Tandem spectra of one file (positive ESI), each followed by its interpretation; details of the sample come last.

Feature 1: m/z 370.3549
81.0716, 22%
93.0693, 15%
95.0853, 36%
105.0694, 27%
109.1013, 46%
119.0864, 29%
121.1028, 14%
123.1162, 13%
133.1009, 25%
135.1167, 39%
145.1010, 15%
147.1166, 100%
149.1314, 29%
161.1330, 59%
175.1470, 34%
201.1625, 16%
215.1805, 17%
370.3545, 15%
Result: Ion formula probably C27H45+. The selected precursor is its M+1 isotope peak. (p = 0.63). Eluted at 632 s.

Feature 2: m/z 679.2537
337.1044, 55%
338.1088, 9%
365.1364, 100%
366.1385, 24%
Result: Candidate ion formulas, none certain: C26H44N2NaO17+ (100% of fragment height). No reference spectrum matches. Eluted at 622 s.

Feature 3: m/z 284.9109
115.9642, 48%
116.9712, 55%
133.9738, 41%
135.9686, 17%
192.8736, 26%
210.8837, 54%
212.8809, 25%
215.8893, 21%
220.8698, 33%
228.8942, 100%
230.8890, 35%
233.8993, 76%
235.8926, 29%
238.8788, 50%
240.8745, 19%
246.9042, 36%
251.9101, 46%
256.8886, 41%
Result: Reads as inorganic or metal-containing ion. (p = 0.80). Eluted at 640 s.

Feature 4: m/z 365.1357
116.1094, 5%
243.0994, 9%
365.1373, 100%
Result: Ion formula probably C20H22NaO5+. This scan alone may not settle the call. (p = 0.84). Eluted at 624 s.
Peaks:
m/z 365.1373 precursor
m/z 243.0994 C13H16NaO3+

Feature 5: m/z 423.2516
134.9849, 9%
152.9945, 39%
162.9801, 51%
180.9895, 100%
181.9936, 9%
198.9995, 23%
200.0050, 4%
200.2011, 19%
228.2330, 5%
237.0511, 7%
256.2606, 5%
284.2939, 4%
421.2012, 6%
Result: [M+H]+ of C20H39O7P; best candidate, uncertain: dibutyl 2-dibutoxyphosphorylbutanedioate, CCCCOC(=O)CC(C(=O)OCCCC)P(=O)(OCCCC)OCCCC. (p = 0.62). Eluted at 652 s.
Chance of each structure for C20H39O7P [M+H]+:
dibutyl 2-dibutoxyphosphorylbutanedioate, CCCCOC(=O)CC(C(=O)OCCCC)P(=O)(OCCCC)OCCCC, p=0.62
other, p=0.38
Peaks:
m/z 237.0511 C8H14O6P+
m/z 198.9995 C4H8O7P+
m/z 180.9895 C4H6O6P+
m/z 162.9801 C4H4O5P+
m/z 152.9945 C3H6O5P+
m/z 134.9849 C3H4O4P+

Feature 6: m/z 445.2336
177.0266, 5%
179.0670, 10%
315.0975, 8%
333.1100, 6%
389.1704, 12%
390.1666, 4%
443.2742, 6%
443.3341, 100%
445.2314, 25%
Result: Ion formula C20H39NaO7P+; adduct and structure open. This ion alone may not settle the call. Much of the strong signal is not assigned to this ion. Eluted at 660 s.

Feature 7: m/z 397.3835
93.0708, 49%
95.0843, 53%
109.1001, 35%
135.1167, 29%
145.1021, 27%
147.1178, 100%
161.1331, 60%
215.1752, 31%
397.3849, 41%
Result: Ion formula probably C29H49+. Likely class: Steroids and steroid derivatives. (p = 0.86). Eluted at 662 s.
Chance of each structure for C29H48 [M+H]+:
CCC(CCC(C)C1CCC2C3CC=C4C=CCCC4(C)C3CCC12C)C(C)C, p=0.30
CCC(CCC(C)C1CCC2C3C=CC45CC4CCC5(C)C3CCC12C)C(C)C, p=0.05
CCC(C=CCC1CCC2C3CC=C4CC(C)CCC4(C)C3CCC12C)C(C)C, p=0.04
other, p=0.61
Peaks:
m/z 397.3849 precursor
m/z 161.1331 C12H17+
m/z 147.1178 C11H15+
m/z 145.1021 C11H13+
m/z 135.1167 C10H15+
m/z 93.0708 C7H9+

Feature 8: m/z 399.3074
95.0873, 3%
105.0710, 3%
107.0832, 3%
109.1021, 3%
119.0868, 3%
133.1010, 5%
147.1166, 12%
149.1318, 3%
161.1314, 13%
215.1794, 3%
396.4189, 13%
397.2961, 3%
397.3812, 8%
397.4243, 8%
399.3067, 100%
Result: Small ions: 147.1166 C11H15+, 133.1010 C10H13+, 119.0868 C9H11+, 109.1021 C8H13+, 105.0710 C8H9+. Formula: undetermined. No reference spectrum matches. Eluted at 660 s.

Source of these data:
Organism or sample type: Homo sapiens
Acquired on: maXis
Preparation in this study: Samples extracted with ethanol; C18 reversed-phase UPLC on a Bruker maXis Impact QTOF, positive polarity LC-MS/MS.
Clinical group: healthy late preterm infant
Material: feces
Method: C18 RP-UPLC maXis Impact positive mode
